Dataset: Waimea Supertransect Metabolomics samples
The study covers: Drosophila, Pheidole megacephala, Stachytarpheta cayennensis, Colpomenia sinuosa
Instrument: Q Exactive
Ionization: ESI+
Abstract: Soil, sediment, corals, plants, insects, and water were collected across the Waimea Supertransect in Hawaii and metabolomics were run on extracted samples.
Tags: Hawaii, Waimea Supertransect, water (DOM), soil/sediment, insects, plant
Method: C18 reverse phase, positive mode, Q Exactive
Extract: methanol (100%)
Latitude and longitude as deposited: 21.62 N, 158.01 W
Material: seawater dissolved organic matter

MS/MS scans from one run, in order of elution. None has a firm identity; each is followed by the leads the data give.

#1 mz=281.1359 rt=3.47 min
{"masses": [119.0859,147.0804,151.0757,161.0601,161.0964,175.0756,175.1118,189.0911,203.0703,203.1067,217.0862,217.1224,221.0454,221.0806,221.1154,235.0974,235.1324,245.1179,249.0746,263.0919,263.1288,281.1389], "heights": [47.4,34.8,38.3,43.5,51.0,95.8,63.1,48.7,78.7,70.3,39.4,79.0,44.7,92.7,48.1,57.5,52.3,52.6,36.0,46.9,80.3,100.0], "ann": ["C9H11+ (loss of C6H10O5)","C10H11O+ (loss of C5H10O4)","C9H11O2+ (loss of C6H10O3)","C10H9O2+ (loss of C5H12O3)","C11H13O+ (loss of C4H8O4)","C11H11O2+ (loss of C4H10O3)","C12H15O+ (loss of C3H6O4)","C12H13O2+ (loss of C3H8O3)","C12H11O3+ (loss of C3H10O2)","C13H15O2+ (loss of C2H6O3)","C13H13O3+ (loss of C2H8O2)","C14H17O2+ (loss of CH2O2 + H2O)","","C12H13O4+ (loss of C3H8O)","","C13H15O4+ (loss of C2H6O)","","C15H17O3+ (loss of 2 H2O)","","","C15H19O4+ (loss of H2O)","C15H21O5+ (precursor)"]}
ID: Ion formula probably C15H21O5+. (p = 0.80)

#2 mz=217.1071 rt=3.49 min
{"masses": [83.0498,85.0655,89.0604,101.0603,111.0445,127.0758,129.0550,153.0184,155.0705,157.1014,171.1171,173.0811,199.0969,217.1071], "heights": [21.0,3.9,9.5,15.3,64.6,4.6,16.2,3.5,100.0,3.6,3.1,87.2,9.1,57.5], "ann": ["C5H7O+ (loss of C5H10O4)","","C4H9O2+ (loss of C6H8O3)","C5H9O2+ (loss of C5H8O3)","C6H7O2+ (loss of C4H10O3)","C7H11O2+ (loss of C3H6O3)","C6H9O3+ (loss of C4H8O2)","","C8H11O3+ (loss of C2H6O2)","","","C8H13O4+ (loss of C2H4O)","C10H15O4+ (loss of H2O)","C10H17O5+ (precursor)"]}
ID: Tentatively Lactone G (AA-DEG), O=C1CCCCC(=O)OCCOCCO1 (C10H16O5, [M+H]+). (p = 0.62).
Possible structures for C10H16O5 [M+H]+ (probability): Lactone G (AA-DEG), O=C1CCCCC(=O)OCCOCCO1 0.62; other 0.38

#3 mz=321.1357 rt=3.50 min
{"masses": [145.1014,159.0803,173.0962,187.0750,187.1115,201.0909,215.0700,215.1065,229.1214,233.1165,243.0645,243.1008,257.1162,261.0759,261.1145,275.1293,285.1159,289.1210,303.0891,303.1250,303.1608,321.1337], "heights": [11.4,12.3,16.8,12.0,12.2,14.3,12.6,19.4,12.6,11.9,13.6,13.4,16.2,14.5,13.2,20.3,13.0,17.6,14.5,31.6,14.2,100.0], "ann": ["C11H13+ (loss of C6H8O6)","C11H11O+ (loss of C6H10O5)","C12H13O+ (loss of C5H8O5)","","C13H15O+ (loss of C4H6O5)","C13H13O2+ (loss of C4H8O4)","","C14H15O2+ (loss of C3H6O4)","","","","","","C14H13O5+ (loss of C3H8O)","","C16H19O4+ (loss of CH2O2)","","","","C17H19O5+ (loss of H2O)","","C17H21O6+ (precursor)"]}
ID: Likely formula C17H20O6 ([M+H]+, ion C17H21O6+). (p = 0.75)

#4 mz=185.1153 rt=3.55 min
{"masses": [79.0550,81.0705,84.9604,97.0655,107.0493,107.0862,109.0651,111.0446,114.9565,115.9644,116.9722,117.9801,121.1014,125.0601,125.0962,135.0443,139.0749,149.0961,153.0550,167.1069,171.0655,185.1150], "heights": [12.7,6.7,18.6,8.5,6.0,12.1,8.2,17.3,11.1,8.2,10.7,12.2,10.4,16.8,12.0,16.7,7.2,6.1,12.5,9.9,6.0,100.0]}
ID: Ion formula probably C8H18NaO3+. This ion alone may not settle the call.

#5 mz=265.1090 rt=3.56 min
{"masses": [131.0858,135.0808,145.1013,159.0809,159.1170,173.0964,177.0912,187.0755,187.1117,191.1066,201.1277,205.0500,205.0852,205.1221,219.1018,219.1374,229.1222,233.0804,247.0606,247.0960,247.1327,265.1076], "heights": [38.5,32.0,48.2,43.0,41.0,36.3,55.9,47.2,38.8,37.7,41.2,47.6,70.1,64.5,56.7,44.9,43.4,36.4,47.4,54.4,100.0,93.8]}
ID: Likely calcium adduct ion: CaC11H22O3Na+. (p = 0.56)

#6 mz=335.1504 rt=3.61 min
{"masses": [157.0765,158.0601,173.0966,187.1120,201.0909,215.0712,215.1062,229.0858,229.1225,243.1003,257.0906,257.1185,271.1338,275.1008,275.1304,289.1446,299.1288,317.0668,317.1046,317.1399,317.1759,335.1489], "heights": [31.9,22.8,22.2,23.7,22.2,20.5,24.9,24.7,38.6,22.2,26.8,30.6,27.5,36.1,22.1,29.7,29.3,23.9,35.3,53.5,22.4,100.0], "ann": ["","","C12H13O+ (loss of C6H10O5)","C13H15O+ (loss of C5H8O5)","C13H13O2+ (loss of C5H10O4)","C13H11O3+ (loss of C5H12O3)","","C14H13O3+ (loss of C4H10O3)","C15H17O2+ (loss of C3H6O4)","","","C16H17O3+ (loss of C2H6O3)","C17H19O3+ (loss of CH2O2 + H2O)","","","C17H21O4+ (loss of CH2O2)","C18H19O4+ (loss of 2 H2O)","","","C18H21O5+ (loss of H2O)","","C18H23O6+ (precursor)"]}
ID: Ion formula C18H23O6+; adduct and structure open. This scan alone may not settle the call. (p = 0.91)

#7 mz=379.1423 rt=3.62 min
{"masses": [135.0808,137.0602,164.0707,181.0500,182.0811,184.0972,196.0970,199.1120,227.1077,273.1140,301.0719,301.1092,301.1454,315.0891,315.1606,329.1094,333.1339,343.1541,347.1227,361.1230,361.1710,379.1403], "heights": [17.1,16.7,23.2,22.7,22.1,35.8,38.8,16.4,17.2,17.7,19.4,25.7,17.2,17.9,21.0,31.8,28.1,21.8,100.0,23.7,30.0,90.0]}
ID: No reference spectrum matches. Formula: undetermined. Small ions: 135.0808 C9H11O+.

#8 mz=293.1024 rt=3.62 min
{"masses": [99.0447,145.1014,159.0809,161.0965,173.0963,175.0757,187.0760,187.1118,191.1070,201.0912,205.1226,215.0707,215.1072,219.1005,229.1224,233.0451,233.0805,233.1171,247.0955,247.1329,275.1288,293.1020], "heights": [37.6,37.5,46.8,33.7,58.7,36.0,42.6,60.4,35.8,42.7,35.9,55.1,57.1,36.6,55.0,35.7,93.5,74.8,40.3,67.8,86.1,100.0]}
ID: Likely calcium adduct ion: CaC12H22O4Na+. (p = 0.56)

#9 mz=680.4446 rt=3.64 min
{"masses": [81.0706,87.0447,89.0604,99.0810,113.0966,131.0705,133.0862,143.1068,177.1124,187.1333,195.1228,231.1590,663.4178], "heights": [8.0,17.2,100.0,19.1,3.6,5.3,78.0,11.6,17.0,5.1,3.7,4.8,4.9], "ann": ["C6H9+","C4H7O2+","C4H9O2+","C6H11O+","","C6H11O3+","C6H13O3+","C8H15O2+","C8H17O4+","C10H19O3+","","C12H23O4+","C30H63O15+ (loss of NH3)"]}
ID: [M+NH4]+ of C30H62O15; a weak lead is OCCOCCOCCOCCOCCOCCOCCCCOCCOCCOCCOCCOCCOCCOCCO or something close to it. Class: Organooxygen compounds. (p = 0.52).
Possible structures for C30H62O15 [M+NH4]+ (probability): CCOCCOCCOCCOCCOCCOCCOCCOCCOCCOCCOCCOCCOCCOCCO 0.30; OCCOCCOCCOCCOCCOCCOCCCCOCCOCCOCCOCCOCCOCCOCCO 0.17; other 0.53

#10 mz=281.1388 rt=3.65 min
{"masses": [105.0703,119.0859,147.0807,161.0599,161.0964,175.0755,175.1117,189.0915,193.0863,203.0705,203.1068,217.1226,221.0457,221.0796,221.1160,235.1328,245.1179,249.0399,249.0739,263.0920,263.1282,281.1393], "heights": [35.7,53.5,42.6,43.1,62.7,55.1,56.6,43.9,38.5,43.4,74.5,58.3,43.3,68.7,56.6,48.0,38.5,37.6,43.9,34.3,85.4,100.0], "ann": ["C8H9+ (loss of C7H12O5)","C9H11+ (loss of C6H10O5)","C10H11O+ (loss of C5H10O4)","C10H9O2+ (loss of C5H12O3)","C11H13O+ (loss of C4H8O4)","C11H11O2+ (loss of C4H10O3)","C12H15O+ (loss of C3H6O4)","C12H13O2+ (loss of C3H8O3)","C11H13O3+ (loss of C4H8O2)","C12H11O3+ (loss of C3H10O2)","C13H15O2+ (loss of C2H6O3)","C14H17O2+ (loss of CH2O2 + H2O)","","","","C14H19O3+ (loss of CH2O2)","C15H17O3+ (loss of 2 H2O)","","","","C15H19O4+ (loss of H2O)","C15H21O5+ (precursor)"]}
ID: Likely formula C15H20O5 ([M+H]+, ion C15H21O5+). (p = 0.89)

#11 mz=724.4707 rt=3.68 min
{"masses": [81.0705,87.0448,89.0604,99.0810,113.0964,131.0707,133.0862,143.1066,177.1123,187.1336,195.1225,231.1588,707.4465], "heights": [7.3,15.4,100.0,17.9,3.7,5.3,82.2,6.2,17.4,6.3,3.2,3.4,3.5], "ann": ["C6H9+","C4H7O2+","C4H9O2+","C6H11O+","","C6H11O3+","C6H13O3+","C8H15O2+","C8H17O4+","C10H19O3+","","",""]}
ID: Ion formula probably C32H70NO16+. (p = 0.59).
Possible structures for C32H66O16 [M+NH4]+ (probability): OCCOCCOCCOCCOCCOCCOCCOCCCCOCCOCCOCCOCCOCCOCCOCCO (in silico) 0.11; CCOCCOCCOCCOCCOCCOCCOCCOCCOCCOCCOCCOCCOCCOCCOCCO 0.04; other 0.85

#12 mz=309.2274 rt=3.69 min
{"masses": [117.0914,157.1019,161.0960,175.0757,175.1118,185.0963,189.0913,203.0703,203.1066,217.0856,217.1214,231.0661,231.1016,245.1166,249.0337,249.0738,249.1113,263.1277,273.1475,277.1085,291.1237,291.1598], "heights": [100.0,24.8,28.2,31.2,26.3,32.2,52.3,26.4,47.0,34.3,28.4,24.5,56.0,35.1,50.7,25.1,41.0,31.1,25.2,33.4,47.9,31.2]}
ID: Ion formula C15H33O6+; adduct and structure open. This scan alone may not settle the call. Some main peaks are unassigned, so the spectrum may be mixed.

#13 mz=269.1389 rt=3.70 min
{"masses": [107.0859,119.0858,135.0807,145.1015,149.0598,149.0964,163.0753,163.1118,177.0549,177.0909,191.0705,191.1067,205.1231,209.0807,219.1016,223.1333,223.1691,233.1536,237.0760,237.1113,251.1270,269.1365], "heights": [39.5,37.9,46.5,37.8,53.9,41.4,42.1,34.1,77.7,44.7,45.8,52.4,46.8,76.7,34.7,36.5,42.7,36.5,100.0,32.9,53.4,36.4], "ann": ["C8H11+ (loss of C6H10O5)","C9H11+ (loss of C5H10O5)","C9H11O+ (loss of C5H10O4)","C11H13+ (loss of C3H8O5)","C9H9O2+ (loss of C5H12O3)","C10H13O+ (loss of C4H8O4)","C10H11O2+ (loss of C4H10O3)","C11H15O+ (loss of C3H6O4)","","C11H13O2+ (loss of C3H8O3)","C11H11O3+ (loss of C3H10O2)","C12H15O2+ (loss of C2H6O3)","C13H17O2+ (loss of CH2O2 + H2O)","C11H13O4+ (loss of C3H8O)","C13H15O3+ (loss of CH6O2)","C13H19O3+ (loss of CH2O2)","","","","","","C14H21O5+ (precursor)"]}
ID: Likely formula C14H20O5 ([M+H]+, ion C14H21O5+). (p = 0.88)

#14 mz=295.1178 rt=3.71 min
{"masses": [147.0807,161.0961,175.0755,175.1118,189.0913,189.1280,203.0709,203.1070,203.1434,217.0866,217.1220,221.0803,231.1021,231.1381,235.0605,235.0963,235.1319,249.1125,249.1489,277.1081,277.1442,295.1179], "heights": [41.7,43.0,59.8,34.5,66.2,42.9,37.3,51.2,36.2,64.4,51.2,35.2,37.0,100.0,46.6,59.4,36.5,38.7,79.9,39.3,77.7,99.5], "ann": ["C10H11O+ (loss of C5H8O5)","C11H13O+ (loss of C4H6O5)","C11H11O2+ (loss of C4H8O4)","C12H15O+ (loss of C3H4O5)","C12H13O2+ (loss of C3H6O4)","C13H17O+ (loss of C2H2O5)","C12H11O3+ (loss of C3H8O3)","C13H15O2+ (loss of C2H4O4)","","C13H13O3+ (loss of C2H6O3)","","","C14H15O3+ (loss of CH2O2 + H2O)","","C12H11O5+ (loss of C3H8O)","C13H15O4+ (loss of C2H4O2)","","C14H17O4+ (loss of CH2O2)","","C15H17O5+ (loss of H2O)","","C15H19O6+ (precursor)"]}
ID: Ion formula C15H19O6+; adduct and structure open. This scan alone may not settle the call. (p = 0.93)

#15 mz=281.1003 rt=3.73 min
{"masses": [119.0860,133.1015,147.0805,157.1014,161.0601,161.0962,175.0755,175.1120,189.0549,189.0913,203.0708,203.1067,203.1432,207.1018,217.1227,221.0806,221.1165,235.1333,245.1171,249.0754,263.1294,281.1014], "heights": [7.9,6.7,7.3,6.7,7.5,9.0,10.5,11.9,6.3,8.8,8.2,11.0,7.4,6.6,12.9,11.8,11.7,11.0,7.3,8.4,14.2,100.0], "ann": ["C9H11+ (loss of C3H7NaO6)","C10H13+ (loss of C2H5NaO6)","C10H11O+ (loss of C2H7NaO5)","","C10H9O2+ (loss of C2H9NaO4)","C11H13O+ (loss of CH5NaO5)","C11H11O2+ (loss of CH7NaO4)","","C11H9O3+ (loss of CH9NaO3)","C12H13O2+ (loss of H5NaO4)","C12H11O3+ (loss of H7NaO3)","","","C12H15O3+ (loss of H3NaO3)","","C12H13O4+ (loss of H5NaO2)","","","","","","C12H18NaO6+ (precursor)"]}
ID: Likely formula C12H18O6 ([M+Na]+, ion C12H18NaO6+). (p = 0.77)

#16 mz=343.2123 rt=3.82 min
{"masses": [83.0862,99.0810,107.0859,135.0805,159.1169,163.1119,165.0912,175.1483,179.1065,187.1119,203.1433,205.1226,215.1071,221.1540,233.1174,249.1488,251.1279,261.1852,267.1593,289.1796,307.1906,325.2017], "heights": [26.7,17.5,23.1,13.8,13.8,13.5,30.8,14.5,16.1,26.7,46.1,100.0,13.9,23.5,67.8,37.3,67.5,21.4,39.9,20.6,27.9,21.3], "ann": ["C6H11+","C6H11O+","C8H11+","C9H11O+","C12H15+ (loss of C6H16O6)","C11H15O+ (loss of C7H16O5)","C10H13O2+ (loss of C8H18O4)","C13H19+ (loss of C5H12O6)","C11H15O2+ (loss of C7H16O4)","C13H15O+ (loss of C5H16O5)","","","","C14H21O2+ (loss of C4H10O4)","","C15H21O3+ (loss of C3H10O3)","","C17H25O2+ (loss of CH6O4)","C15H23O4+ (loss of C3H8O2)","C18H25O3+ (loss of 3 H2O)","C18H27O4+ (loss of 2 H2O)","C18H29O5+ (loss of H2O)"]}
ID: Ion formula probably C18H31O6+. (p = 0.81)

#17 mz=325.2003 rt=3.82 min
{"masses": [83.0862,107.0860,119.0858,135.0807,145.1013,147.0807,154.1229,159.1171,163.1119,165.0913,187.0755,187.1119,203.1433,205.0866,205.1226,215.1070,219.1022,233.1174,247.0965,247.1333,249.1488,251.1279], "heights": [21.0,28.1,20.3,21.0,20.8,19.9,29.5,28.4,20.1,35.6,19.6,46.8,46.4,20.7,100.0,30.3,19.5,59.9,29.0,19.5,27.2,49.1], "ann": ["C6H11+","C8H11+","C9H11+","C9H11O+ (loss of C9H18O4)","C11H13+ (loss of C7H16O5)","C10H11O+ (loss of C8H18O4)","","C12H15+ (loss of C6H14O5)","C11H15O+ (loss of C7H14O4)","C10H13O2+ (loss of C8H16O3)","","","C14H19O+ (loss of C4H10O4)","","C13H17O2+ (loss of C5H12O3)","","","","","C15H19O3+ (loss of C3H10O2)","C15H21O3+ (loss of C3H8O2)","C14H19O4+ (loss of C4H10O)"]}
ID: Ion formula C18H29O5+; adduct and structure open. This scan alone may not settle the call. (p = 0.97)

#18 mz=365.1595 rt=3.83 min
{"masses": [119.0860,135.0806,157.1017,189.0915,199.1122,227.1066,241.1231,245.0808,245.1166,259.1324,269.1196,273.1139,287.0929,287.1291,301.1441,305.1400,319.1549,329.1391,333.1346,347.1491,347.1856,365.1577], "heights": [31.9,33.0,34.9,31.0,31.7,35.6,36.8,34.1,32.0,36.6,30.4,39.3,34.4,47.6,40.0,37.6,35.1,36.9,34.0,63.6,63.5,100.0], "ann": ["C9H11+","C9H11O+","C12H13+","C12H13O2+ (loss of C7H12O5)","C14H15O+ (loss of C5H10O6)","C15H15O2+ (loss of C4H10O5)","C16H17O2+ (loss of C3H8O5)","C14H13O4+ (loss of C5H12O3)","","","","C16H17O4+ (loss of C3H8O3)","C16H15O5+ (loss of C3H10O2)","C17H19O4+ (loss of C2H6O3)","C18H21O4+ (loss of CH2O2 + H2O)","C17H21O5+ (loss of C2H4O2)","C18H23O5+ (loss of CH2O2)","C19H21O5+ (loss of 2 H2O)","C18H21O6+ (loss of CH4O)","C19H23O6+ (loss of H2O)","","C19H25O7+ (precursor)"]}
ID: Likely formula C19H24O7 ([M+H]+, ion C19H25O7+). (p = 0.80)

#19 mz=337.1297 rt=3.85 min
{"masses": [157.1013,171.1166,189.0911,203.1068,213.1270,217.0859,217.1221,231.1017,231.1379,241.1225,245.0440,245.0808,245.1173,259.0968,259.1326,273.1493,277.1080,301.1443,305.1342,319.1183,319.1548,337.1282], "heights": [33.6,35.4,42.6,34.9,36.5,47.0,38.1,43.7,34.3,35.8,33.4,45.6,32.9,42.0,58.5,44.5,46.0,34.2,33.5,38.8,65.6,100.0], "ann": ["C12H13+ (loss of C5H8O7)","C13H15+ (loss of C4H6O7)","C12H13O2+ (loss of C5H8O5)","C13H15O2+ (loss of C4H6O5)","","C13H13O3+ (loss of C4H8O4)","C14H17O2+ (loss of C3H4O5)","C14H15O3+ (loss of C3H6O4)","C15H19O2+ (loss of C2H2O5)","C16H17O2+ (loss of CH4O5)","","C14H13O4+ (loss of C3H8O3)","C15H17O3+ (loss of C2H4O4)","C15H15O4+ (loss of C2H6O3)","","","C15H17O5+ (loss of C2H4O2)","","","C17H19O6+ (loss of H2O)","","C17H21O7+ (precursor)"]}
ID: Ion formula probably C17H21O7+. (p = 0.65)

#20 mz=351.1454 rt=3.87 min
{"masses": [173.0961,185.0960,189.0912,199.1119,203.1076,213.0923,213.1284,227.1072,231.1014,245.1180,255.1021,259.0593,259.0960,259.1341,273.1129,287.1644,291.1233,315.1599,319.1194,333.1339,333.1708,351.1435], "heights": [29.6,29.4,31.0,30.5,31.3,29.9,29.1,27.9,42.9,32.3,28.4,29.2,28.3,27.9,40.8,30.7,35.7,34.8,31.9,41.1,43.7,100.0], "ann": ["C12H13O+ (loss of C6H10O6)","C13H13O+ (loss of C5H10O6)","C12H13O2+ (loss of C6H10O5)","C14H15O+ (loss of C4H8O6)","C13H15O2+ (loss of C5H8O5)","C14H13O2+ (loss of C4H10O5)","C15H17O+ (loss of C3H6O6)","C15H15O2+ (loss of C3H8O5)","C14H15O3+ (loss of C4H8O4)","C15H17O3+ (loss of C3H6O4)","C16H15O3+ (loss of C2H8O4)","","","C16H19O3+ (loss of C2H4O4)","C16H17O4+ (loss of C2H6O3)","","C16H19O5+ (loss of C2H4O2)","","C17H19O6+ (loss of CH4O)","C18H21O6+ (loss of H2O)","","C18H23O7+ (precursor)"]}
ID: Likely formula C18H22O7 ([M+H]+, ion C18H23O7+). (p = 0.86)

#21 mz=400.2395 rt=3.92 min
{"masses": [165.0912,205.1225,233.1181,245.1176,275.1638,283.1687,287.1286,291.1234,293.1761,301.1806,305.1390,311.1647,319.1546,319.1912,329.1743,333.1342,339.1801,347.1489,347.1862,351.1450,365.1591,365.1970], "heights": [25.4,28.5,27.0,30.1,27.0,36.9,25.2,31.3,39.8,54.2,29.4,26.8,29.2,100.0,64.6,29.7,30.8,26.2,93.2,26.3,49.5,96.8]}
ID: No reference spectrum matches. Formula: undetermined.

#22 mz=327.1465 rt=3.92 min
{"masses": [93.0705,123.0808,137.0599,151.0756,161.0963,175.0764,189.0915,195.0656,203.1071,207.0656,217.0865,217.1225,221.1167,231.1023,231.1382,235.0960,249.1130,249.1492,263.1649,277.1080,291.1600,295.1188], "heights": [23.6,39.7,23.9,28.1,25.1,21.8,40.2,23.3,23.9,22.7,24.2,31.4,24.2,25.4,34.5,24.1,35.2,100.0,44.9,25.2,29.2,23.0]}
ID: Likely calcium adduct ion: CaC13H28O5Na+. This scan alone may not settle the call. (p = 0.56)
